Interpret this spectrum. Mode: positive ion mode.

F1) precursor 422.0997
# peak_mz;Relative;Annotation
286.0264;100;C15H9ClNO3+
318.0522;21;C16H13ClNO4+
100.1126;21;C6H14N+
287.0295;15;
59.0612;12;
71.0496;2;
107.0855;2;
142.1594;2;
Interpretation: Tentatively O-Des[2-aminoethyl]-O-carboxymethyl dehydroamlodipine, CCOC(=O)c1c(COCC(=O)O)nc(C)c(C(=O)OC)c1-c1ccccc1Cl (C20H20ClNO7, [M+H]+). Class: Benzene and substituted derivatives. RT 10.1 min.
Ranked candidates for C20H20ClNO7 [M+H]+: 58% O-Des[2-aminoethyl]-O-carboxymethyl dehydroamlodipine, CCOC(=O)c1c(COCC(=O)O)nc(C)c(C(=O)OC)c1-c1ccccc1Cl; 42% other

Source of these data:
Species named by the depositors: Water
Material: river water passive sampler extract
Method: in-house method, reversed-phase LC-HRMS
